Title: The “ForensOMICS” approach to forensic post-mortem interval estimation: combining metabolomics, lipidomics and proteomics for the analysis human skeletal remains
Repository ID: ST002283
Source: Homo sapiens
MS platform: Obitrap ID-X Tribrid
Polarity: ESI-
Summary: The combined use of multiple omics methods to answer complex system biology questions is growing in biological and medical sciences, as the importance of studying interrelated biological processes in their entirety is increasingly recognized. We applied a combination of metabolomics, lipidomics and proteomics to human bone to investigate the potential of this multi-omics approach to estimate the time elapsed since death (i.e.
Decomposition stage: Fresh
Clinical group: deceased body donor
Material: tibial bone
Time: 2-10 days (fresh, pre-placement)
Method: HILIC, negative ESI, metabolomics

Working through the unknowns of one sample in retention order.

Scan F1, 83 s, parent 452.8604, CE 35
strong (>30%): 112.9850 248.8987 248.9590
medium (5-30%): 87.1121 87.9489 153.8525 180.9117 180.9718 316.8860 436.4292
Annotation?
Likely inorganic or metal-containing ion. The spectrum may be mixed.

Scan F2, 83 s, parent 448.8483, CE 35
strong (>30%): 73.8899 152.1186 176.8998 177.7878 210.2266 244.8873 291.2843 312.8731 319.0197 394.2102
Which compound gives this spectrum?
Likely inorganic or metal-containing ion. This scan alone may not settle the call. The spectrum may be mixed.

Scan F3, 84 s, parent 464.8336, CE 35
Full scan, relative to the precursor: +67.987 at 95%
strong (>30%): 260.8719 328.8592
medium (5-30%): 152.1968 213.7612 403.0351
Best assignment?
Likely inorganic or metal-containing ion.

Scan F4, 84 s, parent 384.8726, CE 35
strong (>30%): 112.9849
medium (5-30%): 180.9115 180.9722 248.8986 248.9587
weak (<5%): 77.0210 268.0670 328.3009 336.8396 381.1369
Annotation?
Likely inorganic or metal-containing ion. The spectrum may be mixed.

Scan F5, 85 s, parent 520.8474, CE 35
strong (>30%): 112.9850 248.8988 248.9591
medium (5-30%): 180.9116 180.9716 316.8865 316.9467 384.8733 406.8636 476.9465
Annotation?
Likely inorganic or metal-containing ion. The spectrum may be mixed.

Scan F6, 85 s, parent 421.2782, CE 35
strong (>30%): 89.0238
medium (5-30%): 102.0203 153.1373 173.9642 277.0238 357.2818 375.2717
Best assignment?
Formula: undetermined. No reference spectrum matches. The spectrum may be mixed.

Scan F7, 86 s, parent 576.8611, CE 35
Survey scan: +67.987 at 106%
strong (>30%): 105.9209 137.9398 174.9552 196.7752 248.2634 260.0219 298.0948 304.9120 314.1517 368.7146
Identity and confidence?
Likely inorganic or metal-containing ion.

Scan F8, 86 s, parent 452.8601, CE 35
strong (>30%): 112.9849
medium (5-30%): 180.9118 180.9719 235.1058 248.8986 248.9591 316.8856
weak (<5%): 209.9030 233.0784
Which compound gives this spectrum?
Likely inorganic or metal-containing ion. The spectrum may be mixed.

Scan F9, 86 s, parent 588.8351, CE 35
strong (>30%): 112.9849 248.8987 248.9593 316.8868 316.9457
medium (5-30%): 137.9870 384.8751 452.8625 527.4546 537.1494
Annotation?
Likely inorganic or metal-containing ion. The spectrum may be mixed.

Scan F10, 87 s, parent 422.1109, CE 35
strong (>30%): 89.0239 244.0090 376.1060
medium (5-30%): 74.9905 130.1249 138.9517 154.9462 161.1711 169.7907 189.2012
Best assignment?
Precursor loses CH2O2 to 376.1060. Formula candidates: C20H24NO5S2- (70% of fragment height). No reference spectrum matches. The spectrum may be mixed.

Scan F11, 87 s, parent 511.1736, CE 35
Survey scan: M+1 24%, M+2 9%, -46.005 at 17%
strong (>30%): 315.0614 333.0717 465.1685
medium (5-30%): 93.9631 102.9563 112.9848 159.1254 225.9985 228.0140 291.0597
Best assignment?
Precursor loses CH2O2 to 465.1685. Formula candidates: C27H31N2O4S2- (85% of fragment height). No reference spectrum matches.

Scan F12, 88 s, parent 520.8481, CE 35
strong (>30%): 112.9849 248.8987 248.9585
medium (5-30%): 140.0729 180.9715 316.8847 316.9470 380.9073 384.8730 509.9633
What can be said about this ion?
Likely inorganic or metal-containing ion. The spectrum may be mixed.

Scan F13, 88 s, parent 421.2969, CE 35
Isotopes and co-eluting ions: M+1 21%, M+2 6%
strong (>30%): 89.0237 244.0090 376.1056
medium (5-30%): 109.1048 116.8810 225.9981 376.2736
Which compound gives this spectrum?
Precursor loses CH3NO to 376.2736. Formula: undetermined. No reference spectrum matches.

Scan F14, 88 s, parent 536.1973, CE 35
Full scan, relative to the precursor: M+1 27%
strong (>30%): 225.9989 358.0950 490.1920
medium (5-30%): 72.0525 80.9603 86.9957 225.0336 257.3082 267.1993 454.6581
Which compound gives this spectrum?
Precursor loses CH2O2 to 490.1920. Formula candidates: C22H34NO14- (66% of fragment height). Assuming C22H34NO14-: fragment formulas: 490.1920 C21H32NO12-, 358.0950 C11H20NO12-. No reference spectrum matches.

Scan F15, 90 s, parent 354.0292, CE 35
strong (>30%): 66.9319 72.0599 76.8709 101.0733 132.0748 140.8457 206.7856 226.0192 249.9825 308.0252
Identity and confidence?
Best ion formula, uncertain: C16H14Cl2NO4-. This scan alone may not settle the call. Some main peaks are unassigned, so the spectrum may be mixed.

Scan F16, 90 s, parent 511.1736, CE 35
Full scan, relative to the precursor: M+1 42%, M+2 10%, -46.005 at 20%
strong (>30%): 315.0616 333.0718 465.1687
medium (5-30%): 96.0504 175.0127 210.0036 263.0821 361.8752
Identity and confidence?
Precursor loses CH2O2 to 465.1687. Formula candidates: C23H31N2O9S- (86% of fragment height); C26H27N2O9- (86% of fragment height). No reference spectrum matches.

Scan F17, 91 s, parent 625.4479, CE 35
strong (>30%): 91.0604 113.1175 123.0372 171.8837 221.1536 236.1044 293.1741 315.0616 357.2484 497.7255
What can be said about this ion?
Best ion formula, uncertain: C36H63O8-. What was isolated is the M+2 isotope of that ion.

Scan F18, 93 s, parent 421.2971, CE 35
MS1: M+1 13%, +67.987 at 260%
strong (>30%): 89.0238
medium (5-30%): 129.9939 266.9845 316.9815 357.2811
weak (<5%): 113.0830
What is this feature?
Precursor loses CH2O2 + H2O to 357.2811. Formula: undetermined. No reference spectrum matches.

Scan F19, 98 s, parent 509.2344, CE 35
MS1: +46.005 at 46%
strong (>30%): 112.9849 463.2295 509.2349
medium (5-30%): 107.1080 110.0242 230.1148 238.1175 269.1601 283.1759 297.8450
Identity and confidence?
Precursor loses CH2O2 to 463.2295. Formula: undetermined. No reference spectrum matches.

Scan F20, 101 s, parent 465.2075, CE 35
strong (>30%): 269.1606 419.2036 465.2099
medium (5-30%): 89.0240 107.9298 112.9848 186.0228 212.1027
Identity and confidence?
Precursor loses CH2O2 to 419.2036. Formula: undetermined. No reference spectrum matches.

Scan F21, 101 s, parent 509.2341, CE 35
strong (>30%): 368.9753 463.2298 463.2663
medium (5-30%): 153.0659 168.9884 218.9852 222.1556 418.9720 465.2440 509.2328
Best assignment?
Precursor loses CH2O2 to 463.2298. Formula: undetermined. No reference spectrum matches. The spectrum may be mixed.

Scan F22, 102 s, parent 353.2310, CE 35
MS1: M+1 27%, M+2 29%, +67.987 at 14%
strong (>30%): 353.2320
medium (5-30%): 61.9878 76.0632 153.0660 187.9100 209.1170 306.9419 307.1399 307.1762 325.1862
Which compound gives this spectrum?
Composition C20H33O5-; not identified further. This scan alone may not settle the call.

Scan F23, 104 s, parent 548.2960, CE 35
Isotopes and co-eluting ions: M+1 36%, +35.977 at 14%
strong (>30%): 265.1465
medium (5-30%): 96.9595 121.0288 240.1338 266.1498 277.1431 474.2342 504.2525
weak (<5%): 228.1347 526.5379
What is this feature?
Formula candidates: C28H42N3O8- (71% of fragment height). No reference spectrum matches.

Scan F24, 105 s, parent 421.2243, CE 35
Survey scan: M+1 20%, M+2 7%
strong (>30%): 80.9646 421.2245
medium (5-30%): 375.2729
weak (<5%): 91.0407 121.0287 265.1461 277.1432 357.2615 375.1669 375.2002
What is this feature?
Likely formula C20H38O7S ([M-H]-, ion C20H37O7S-).
Annotated peaks: 421.2245 = precursor; 357.2615 = C20H37O5- loss of O2S; 80.9646 = HO3S-
Structure candidates for C20H38O7S [M-H]-, most likely first: 26% Docusate, CCCCC(CC)COC(=O)CC(C(=O)OCC(CC)CCCC)S(=O)(=O)O; 10% 1,4-dioctoxy-1,4-dioxobutane-2-sulfonic acid, CCCCCCCCOC(=O)CC(C(=O)OCCCCCCCC)S(=O)(=O)O; 8% 2,3-bis(2-ethylhexyl)-2-sulfobutanedioic acid, CCCCC(CC)CC(C(=O)O)C(CC(CC)CCCC)(C(=O)O)S(=O)(=O)O; 56% not listed

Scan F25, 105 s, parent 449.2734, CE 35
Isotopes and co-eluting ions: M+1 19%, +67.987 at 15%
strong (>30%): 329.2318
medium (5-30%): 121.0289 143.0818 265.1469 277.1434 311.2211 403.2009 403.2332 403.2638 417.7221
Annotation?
Likely the lipid MG 18:1;O3 (C21H40O7, [M+HCOO]-).
Annotated peaks: 403.2332 = C20H35O8- loss of C2H6O; 329.2318 = C18H33O5-; 311.2211 = C18H31O4-; 121.0289 = C7H5O2-

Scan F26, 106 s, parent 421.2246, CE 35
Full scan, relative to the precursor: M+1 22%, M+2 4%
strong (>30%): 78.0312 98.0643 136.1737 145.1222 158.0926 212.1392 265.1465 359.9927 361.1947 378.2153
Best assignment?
Composition C20H37O7S-; not identified further. This scan alone may not settle the call. Some main peaks are unassigned, so the spectrum may be mixed.

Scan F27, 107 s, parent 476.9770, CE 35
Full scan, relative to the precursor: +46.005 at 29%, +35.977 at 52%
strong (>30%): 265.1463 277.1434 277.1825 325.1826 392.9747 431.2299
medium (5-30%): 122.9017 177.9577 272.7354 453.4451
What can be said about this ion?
Likely inorganic or metal-containing ion. This scan alone may not settle the call.

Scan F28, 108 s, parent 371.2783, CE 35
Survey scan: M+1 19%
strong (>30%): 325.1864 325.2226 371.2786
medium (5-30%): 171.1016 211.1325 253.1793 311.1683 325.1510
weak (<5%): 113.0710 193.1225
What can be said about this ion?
Composition C21H39O5-; not identified further. This scan alone may not settle the call.

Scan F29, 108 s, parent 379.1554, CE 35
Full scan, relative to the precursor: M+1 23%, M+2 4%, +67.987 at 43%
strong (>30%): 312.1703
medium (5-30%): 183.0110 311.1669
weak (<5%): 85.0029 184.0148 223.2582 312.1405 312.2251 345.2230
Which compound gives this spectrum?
Formula candidates: C20H27O5S- (78% of fragment height). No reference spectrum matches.

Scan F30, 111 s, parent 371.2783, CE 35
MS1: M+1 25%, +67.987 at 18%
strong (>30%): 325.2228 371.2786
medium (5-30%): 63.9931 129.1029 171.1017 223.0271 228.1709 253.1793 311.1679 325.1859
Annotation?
Composition C21H39O5-; not identified further. This scan alone may not settle the call.
